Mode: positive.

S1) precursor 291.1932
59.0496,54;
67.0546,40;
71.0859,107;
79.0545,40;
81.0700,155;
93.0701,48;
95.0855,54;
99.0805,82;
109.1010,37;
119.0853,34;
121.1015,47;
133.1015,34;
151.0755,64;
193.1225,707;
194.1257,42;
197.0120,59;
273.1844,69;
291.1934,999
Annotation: By mass alone: 109.1010 C8H13+, 99.0805 C6H11O+, 95.0855 C7H11+, 93.0701 C7H9+, 81.0700 C6H9+, 79.0545 C6H7+, 71.0859 C5H11+, 67.0546 C5H7+, 59.0496 C3H7O+. Formula candidates: C16H28NaO3+, score 0.17. Retention 370 s.

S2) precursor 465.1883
67.0546,93 (C5H7+);
79.0546,91 (C6H7+);
81.0701,375 (C6H9+);
83.0857,118 (C6H11+);
93.0701,85 (C7H9+);
95.0855,98 (C7H11+);
97.1013,217 (C7H13+);
107.0856,100 (C8H11+);
109.0649,999 (C7H9O+);
109.1012,80 (C8H13+);
125.0963,218 (C8H13O+);
305.2482,90;
321.2421,137;
401.3054,378;
419.3164,306;
429.2997,378;
447.3098,386;
465.1888,422 (precursor)
Annotation: Likely formula C25H30O7 ([M+Na]+, ion C25H30NaO7+). Another ion of the same compound would help confirm this. Confidence 0.72. Retention 370 s.

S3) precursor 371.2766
55.0547,59 (C4H7+);
57.0704,207 (C4H9+);
67.0546,132 (C5H7+);
69.0703,49 (C5H9+);
79.0544,45 (C6H7+);
81.0700,111 (C6H9+);
83.0859,90 (C6H11+);
89.0598,64;
93.0700,63 (C7H9+);
95.0856,116 (C7H11+);
97.1012,180 (C7H13+);
107.0857,58 (C8H11+);
109.1014,127 (C8H13+);
121.1014,70;
125.0962,158 (C8H13O+);
127.1117,85 (C8H15O+);
189.1120,95 (C9H17O4+);
371.2785,999 (precursor)
Annotation: Likely formula C19H40O5 ([M+Na]+, ion C19H40NaO5+). A better scan would help confirm this. Confidence 0.76. Retention 370 s.
Candidates for C19H40O5 [M+Na]+, with the chance of each: 3-(2-hydroxy-3-tridecoxypropoxy)propane-1,2-diol, CCCCCCCCCCCCCOCC(O)COCC(O)CO 0.13; something else 0.87

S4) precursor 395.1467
57.0704,644 (C4H9+);
67.0545,291 (C5H7+);
69.0704,461 (C5H9+);
71.0858,286 (C5H11+);
81.0700,702 (C6H9+);
83.0857,287 (C6H11+);
93.0698,500 (C7H9+);
95.0855,615 (C7H11+);
97.0650,308 (C6H9O+);
107.0856,415 (C8H11+);
109.1013,488 (C8H13+);
119.0859,261 (C9H11+);
121.1013,515;
131.0855,314 (C10H11+);
133.1013,360 (C10H13+);
149.0964,914 (C10H13O+);
213.1124,826 (C11H17O4+);
395.1468,999 (precursor)
Annotation: Likely formula C21H24O6 ([M+Na]+, ion C21H24NaO6+). Confidence 0.76. Retention 371 s.

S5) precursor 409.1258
67.0545,10 (C5H7+);
69.0700,10 (C5H9+);
71.0858,18 (C5H11+);
81.0699,26 (C6H9+);
83.0856,10 (C6H11+);
95.0854,28 (C7H11+);
97.1012,18 (C7H13+);
105.0700,18 (C8H9+);
107.0855,23 (C8H11+);
109.1011,23 (C8H13+);
121.1014,20;
145.1010,10 (C11H13+);
147.1170,18 (C11H15+);
157.1013,10 (C12H13+);
236.1635,34;
387.1505,22;
403.1263,16;
409.1261,999 (precursor)
Annotation: Tentative composition C21H22NaO7+. Confidence 0.56. Retention 371 s.

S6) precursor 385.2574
57.0704,999 (C4H9+);
67.0547,322 (C5H7+);
69.0702,286 (C5H9+);
81.0701,476 (C6H9+);
83.0858,262 (C6H11+);
93.0698,277 (C7H9+);
95.0856,500 (C7H11+);
97.0649,146 (C6H9O+);
97.1012,247 (C7H13+);
107.0855,234 (C8H11+);
109.1013,409 (C8H13+);
121.1013,635;
125.0962,261 (C8H13O+);
127.1117,550 (C8H15O+);
139.1119,724 (C9H15O+);
203.1276,499 (C10H19O4+);
241.1437,227 (C13H21O4+);
345.1801,910
Annotation: Tentative composition C21H37O6+. Confidence 0.67. Retention 372 s.

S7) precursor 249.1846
81.0701,81 (C6H9+);
93.0698,72 (C7H9+);
95.0855,127 (C7H11+);
105.0700,75 (C8H9+);
107.0856,88 (C8H11+);
109.1013,91 (C8H13+);
119.0857,106 (C9H11+);
121.1014,85;
133.1013,117 (C10H13+);
136.9999,221;
147.1170,96 (C11H15+);
149.1326,68 (C11H17+);
189.1639,80 (C14H21+);
193.1224,77 (C12H17O2+);
197.0121,119;
203.1794,79 (C15H23+);
231.2105,105;
249.1850,999 (precursor)
Annotation: Composition C16H25O2+; not identified further. Confidence 1.00. Retention 372 s.

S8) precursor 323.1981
109.0049,34;
136.9999,999 (C3H6O4P+);
138.0031,15;
155.0105,146 (C3H8O5P+);
193.0625,40 (C7H14O4P+);
211.0731,197 (C7H16O5P+);
267.1355,53 (C11H24O5P+);
323.1958,15 (precursor)
Annotation: Likely butyl 3-dibutoxyphosphorylpropanoate, CCCCOC(=O)CCP(=O)(OCCCC)OCCCC (C15H31O5P, [M+H]+). Class: Organic phosphonic acids and derivatives. Confidence 0.73. Retention 373 s.
Candidates for C15H31O5P [M+H]+, with the chance of each: butyl 3-dibutoxyphosphorylpropanoate, CCCCOC(=O)CCP(=O)(OCCCC)OCCCC 0.73; something else 0.27

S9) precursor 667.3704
71.0859,71 (C5H11+);
79.0545,75 (C6H7+);
81.0700,75 (C6H9+);
83.0492,88 (C5H7O+);
89.0598,216 (C4H9O2+);
93.0702,61 (C7H9+);
97.0647,98 (C6H9O+);
97.1011,88 (C7H13+);
105.0695,63 (C8H9+);
107.0858,91 (C8H11+);
109.1013,98 (C8H13+);
125.0965,130 (C8H13O+);
149.0592,69 (C9H9O2+);
149.0960,87 (C10H13O+);
184.0736,102 (C9H12O4+•);
345.1808,999 (C15H31NaO5P+);
357.1486,234;
367.9847,84
Annotation: Tentatively butyl 3-dibutoxyphosphorylpropanoate, CCCCOC(=O)CCP(=O)(OCCCC)OCCCC (C15H31O5P, [2M+Na]+). Class: Organic phosphonic acids and derivatives. Another ion of the same compound would help confirm this. Confidence 0.68. Retention 373 s.

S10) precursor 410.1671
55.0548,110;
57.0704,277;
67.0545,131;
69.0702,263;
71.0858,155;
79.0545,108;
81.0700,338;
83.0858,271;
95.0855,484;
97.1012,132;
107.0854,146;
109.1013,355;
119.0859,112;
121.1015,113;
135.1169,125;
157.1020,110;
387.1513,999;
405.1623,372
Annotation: By mass alone: 157.1020 C12H13+, 135.1169 C10H15+, 119.0859 C9H11+, 109.1013 C8H13+, 107.0854 C8H11+, 97.1012 C7H13+, 95.0855 C7H11+, 83.0858 C6H11+, 81.0700 C6H9+, 79.0545 C6H7+, 71.0858 C5H11+, 69.0702 C5H9+, 67.0545 C5H7+, 57.0704 C4H9+, 55.0548 C4H7+. Retention 374 s.

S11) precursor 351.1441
57.0704,103 (C4H9+);
67.0546,117 (C5H7+);
69.0703,84 (C5H9+);
79.0547,77 (C6H7+);
81.0700,170 (C6H9+);
93.0700,117 (C7H9+);
95.0491,108 (C6H7O+);
95.0857,170 (C7H11+);
105.0336,220 (C7H5O+);
105.0697,79 (C8H9+);
107.0856,114 (C8H11+);
109.1013,107 (C8H13+);
113.0598,999 (C6H9O2+);
121.1013,93;
133.1011,66 (C10H13+);
149.0599,595 (C9H9O2+);
277.2159,102;
333.2798,148
Annotation: Likely formula C18H22O7 ([M+H]+, ion C18H23O7+). Class: Benzene and substituted derivatives. Confidence 0.85. Retention 375 s.
Candidates for C18H22O7 [M+H]+, with the chance of each: C=C(C)C(=O)OCCOC(=O)CCOCCOC(=O)c1ccccc1 (in silico) 0.11; C=C(C)C(=O)OCCOCCOCCOC(=O)C(=O)c1ccccc1 0.07; something else 0.82

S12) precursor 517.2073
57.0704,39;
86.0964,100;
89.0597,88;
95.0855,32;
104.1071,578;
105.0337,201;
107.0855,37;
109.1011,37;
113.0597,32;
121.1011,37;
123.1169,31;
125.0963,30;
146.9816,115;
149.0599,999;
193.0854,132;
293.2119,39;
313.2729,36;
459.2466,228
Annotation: By mass alone: 104.1071 C5H14NO+, 89.0597 C4H9O2+, 86.0964 C5H12N+. Often a marker: 104.1071 (choline); isomers are possible. Retention 375 s.

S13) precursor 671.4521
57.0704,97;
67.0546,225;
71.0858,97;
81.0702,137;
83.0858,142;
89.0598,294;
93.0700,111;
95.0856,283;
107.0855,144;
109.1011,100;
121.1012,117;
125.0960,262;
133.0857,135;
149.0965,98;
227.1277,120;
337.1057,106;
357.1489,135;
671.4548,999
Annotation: Formula candidates: C40H63O8+, score 0.78. If right, neutral C40H62O8, [M+H]+. Under C40H63O8+: fragments: 357.1489 C24H21O3+, 227.1277 C12H19O4+, 149.0965 C10H13O+, 125.0960 C8H13O+, 109.1011 C8H13+, 107.0855 C8H11+, 95.0856 C7H11+, 93.0700 C7H9+, 83.0858 C6H11+, 81.0702 C6H9+, 71.0858 C5H11+, 67.0546 C5H7+, 57.0704 C4H9+. Retention 375 s.

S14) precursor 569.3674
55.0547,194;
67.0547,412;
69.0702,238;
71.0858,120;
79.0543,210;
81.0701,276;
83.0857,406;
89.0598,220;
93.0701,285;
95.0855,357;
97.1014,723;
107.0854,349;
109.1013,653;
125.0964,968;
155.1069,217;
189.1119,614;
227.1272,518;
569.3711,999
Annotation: Formula candidates: C31H53O9+, score 0.76. Under C31H53O9+: main product ions: 227.1272 C12H19O4+, 189.1119 C9H17O4+, 155.1069 C9H15O2+, 125.0964 C8H13O+, 109.1013 C8H13+, 107.0854 C8H11+, 97.1014 C7H13+, 95.0855 C7H11+, 93.0701 C7H9+, 83.0857 C6H11+, 81.0701 C6H9+, 79.0543 C6H7+, 71.0858 C5H11+, 69.0702 C5H9+, 67.0547 C5H7+, 55.0547 C4H7+. Retention 376 s.

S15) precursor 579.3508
67.0546,74 (C5H7+);
69.0702,48 (C5H9+);
71.0858,57 (C5H11+);
81.0701,58 (C6H9+);
83.0856,66 (C6H11+);
89.0597,160 (C4H9O2+);
93.0696,41 (C7H9+);
95.0857,140 (C7H11+);
97.1011,53 (C7H13+);
107.0856,47 (C8H11+);
109.1014,155 (C8H13+);
125.0962,73 (C8H13O+);
133.0863,47 (C6H13O3+);
173.0965,55 (C12H13O+);
189.1134,60;
227.1286,48 (C12H19O4+);
335.2198,61 (C18H32NaO4+);
579.3517,999 (precursor)
Annotation: Tentative composition C30H52NaO9+. Another ion of the same compound would help confirm this. Confidence 0.60. Retention 376 s.

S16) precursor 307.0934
67.0547,134 (C5H7+);
71.0857,62 (C5H11+);
81.0701,204 (C6H9+);
93.0700,90 (C7H9+);
95.0856,235 (C7H11+);
105.0336,532 (C7H5O+);
105.0699,79 (C8H9+);
107.0857,82 (C8H11+);
109.1014,117;
121.1012,87;
123.0804,76 (C8H11O+);
149.0598,141 (C9H9O2+);
163.0755,999 (C10H11O2+);
165.0911,74 (C10H13O2+);
185.1367,73;
242.1909,63;
288.1960,243;
307.0939,602 (precursor)
Annotation: Likely formula C17H16O4 ([M+Na]+, ion C17H16NaO4+). Confidence 0.88. Retention 376 s.
Candidates for C17H16O4 [M+Na]+, with the chance of each: CC(COC(=O)c1ccccc1)OC(=O)c1ccccc1 0.47; 3-benzoyloxypropyl benzoate, O=C(OCCCOC(=O)c1ccccc1)c1ccccc1 0.14; something else 0.39

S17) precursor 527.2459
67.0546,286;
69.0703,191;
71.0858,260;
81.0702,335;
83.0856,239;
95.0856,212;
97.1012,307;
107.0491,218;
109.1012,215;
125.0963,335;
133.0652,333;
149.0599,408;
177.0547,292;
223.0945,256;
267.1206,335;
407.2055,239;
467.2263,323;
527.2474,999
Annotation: Neutral losses: C2H4O2 to 467.2263. By mass alone: 125.0963 C8H13O+, 109.1012 C8H13+, 107.0491 C7H7O+, 97.1012 C7H13+, 95.0856 C7H11+, 83.0856 C6H11+, 81.0702 C6H9+, 71.0858 C5H11+, 69.0703 C5H9+, 67.0546 C5H7+. Formula candidates: C24H40NaO11+, score 0.37. Retention 377 s.

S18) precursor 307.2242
57.0704,93 (C4H9+);
67.0546,100 (C5H7+);
71.0859,76 (C5H11+);
81.0700,187 (C6H9+);
95.0856,213 (C7H11+);
105.0336,77;
107.0857,77 (C8H11+);
109.1014,118 (C8H13+);
121.1011,84;
123.0805,72 (C8H11O+);
135.1167,83 (C10H15+);
163.0756,175;
192.1388,142;
242.1905,120;
244.2061,138;
288.1958,221;
290.2108,72;
307.2246,999 (precursor)
Annotation: Tentative composition C17H32NaO3+. Another ion of the same compound would help confirm this. Confidence 0.68. Retention 377 s.

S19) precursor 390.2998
55.0547,45 (C4H7+);
57.0703,57 (C4H9+);
71.0859,49 (C5H11+);
81.0701,153 (C6H9+);
83.0857,46 (C6H11+);
90.0550,50 (C3H8NO2+);
93.0701,89 (C7H9+);
95.0857,133 (C7H11+);
97.1015,52 (C7H13+);
107.0856,96 (C8H11+);
109.1014,105 (C8H13+);
121.1014,95;
136.0609,49;
149.0234,37 (C8H5O3+);
249.1470,41;
349.1728,67;
372.2759,47;
390.2989,999 (precursor)
Annotation: Tentative composition C24H40NO3+. Confidence 0.67. Retention 378 s.

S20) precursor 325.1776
57.0704,40 (C4H9+);
67.0545,33;
69.0702,30;
71.0859,26;
81.0700,57 (C6H9+);
83.0856,31;
93.0699,30;
95.0856,64 (C7H11+);
98.9842,218 (H4O4P+);
107.0854,23;
109.1012,46 (C8H13+);
110.9844,29;
138.9792,384 (C2H4O5P+);
156.9898,999 (C2H6O6P+);
213.0524,373 (C6H14O6P+);
228.1597,32;
269.1139,46 (C10H22O6P+);
307.2624,41
Annotation: Likely formula C14H29O6P ([M+H]+, ion C14H30O6P+). Class: Organic phosphonic acids and derivatives. Confidence 0.88. Retention 378 s.

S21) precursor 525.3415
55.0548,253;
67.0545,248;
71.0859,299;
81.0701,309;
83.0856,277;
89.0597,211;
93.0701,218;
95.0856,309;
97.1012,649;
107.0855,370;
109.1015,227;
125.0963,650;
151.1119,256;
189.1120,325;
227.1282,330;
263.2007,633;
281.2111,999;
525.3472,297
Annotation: Formula candidates: C29H49O8+, score 0.81. Under C29H49O8+: peaks explained: 281.2111 C17H29O3+, 263.2007 C17H27O2+, 227.1282 C12H19O4+, 189.1120 C9H17O4+, 151.1119 C10H15O+, 125.0963 C8H13O+, 109.1015 C8H13+, 107.0855 C8H11+, 97.1012 C7H13+, 95.0856 C7H11+, 93.0701 C7H9+, 83.0856 C6H11+, 81.0701 C6H9+, 71.0859 C5H11+, 67.0545 C5H7+, 55.0548 C4H7+. Retention 379 s.

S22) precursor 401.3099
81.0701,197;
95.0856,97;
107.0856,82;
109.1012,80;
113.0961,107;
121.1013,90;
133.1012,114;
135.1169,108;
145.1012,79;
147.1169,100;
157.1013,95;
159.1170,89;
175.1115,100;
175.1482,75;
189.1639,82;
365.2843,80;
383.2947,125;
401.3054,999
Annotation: By mass alone: 159.1170 C12H15+, 157.1013 C12H13+, 147.1169 C11H15+, 145.1012 C11H13+, 135.1169 C10H15+, 133.1012 C10H13+, 113.0961 C7H13O+, 109.1012 C8H13+, 107.0856 C8H11+, 95.0856 C7H11+, 81.0701 C6H9+. Retention 380 s.

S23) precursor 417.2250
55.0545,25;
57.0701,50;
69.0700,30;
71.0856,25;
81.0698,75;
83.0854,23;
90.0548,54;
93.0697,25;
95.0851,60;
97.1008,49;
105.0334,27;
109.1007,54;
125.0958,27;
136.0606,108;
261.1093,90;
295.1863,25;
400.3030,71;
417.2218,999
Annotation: By mass alone: 109.1007 C8H13+, 97.1008 C7H13+, 95.0851 C7H11+, 93.0697 C7H9+, 90.0548 C3H8NO2+, 83.0854 C6H11+, 81.0698 C6H9+, 71.0856 C5H11+, 69.0700 C5H9+, 57.0701 C4H9+, 55.0545 C4H7+. Retention 380 s.

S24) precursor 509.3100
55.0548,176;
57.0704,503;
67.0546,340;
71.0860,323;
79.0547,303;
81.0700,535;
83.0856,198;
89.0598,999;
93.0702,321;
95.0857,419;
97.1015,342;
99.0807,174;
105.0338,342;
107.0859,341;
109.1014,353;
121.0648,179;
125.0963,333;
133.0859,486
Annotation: Formula candidates: C28H45O8+, score 0.80. Under C28H45O8+: peaks explained: 125.0963 C8H13O+, 121.0648 C8H9O+, 109.1014 C8H13+, 107.0859 C8H11+, 105.0338 C7H5O+, 99.0807 C6H11O+, 97.1015 C7H13+, 95.0857 C7H11+, 93.0702 C7H9+, 83.0856 C6H11+, 81.0700 C6H9+, 79.0547 C6H7+, 71.0860 C5H11+, 67.0546 C5H7+, 57.0704 C4H9+, 55.0548 C4H7+. Retention 381 s.

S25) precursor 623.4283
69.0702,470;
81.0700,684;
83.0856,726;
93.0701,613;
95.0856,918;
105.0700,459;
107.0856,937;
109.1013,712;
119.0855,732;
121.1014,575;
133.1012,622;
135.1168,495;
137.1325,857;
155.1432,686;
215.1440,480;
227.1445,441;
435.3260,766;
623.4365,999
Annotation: By mass alone: 155.1432 C10H19O+, 137.1325 C10H17+, 135.1168 C10H15+, 133.1012 C10H13+, 119.0855 C9H11+, 109.1013 C8H13+, 107.0856 C8H11+, 105.0700 C8H9+, 95.0856 C7H11+, 93.0701 C7H9+, 83.0856 C6H11+, 81.0700 C6H9+, 69.0702 C5H9+. Formula candidates: C39H59O6+, score 0.18. Retention 381 s.

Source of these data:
Instrument: Q Exactive
This injection: run type: blank; method: C18 RP-UHPLC Q Exactive positive
Study: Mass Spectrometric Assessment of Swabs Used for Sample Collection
Tags: Swab, metabolomics, GNPS, feces
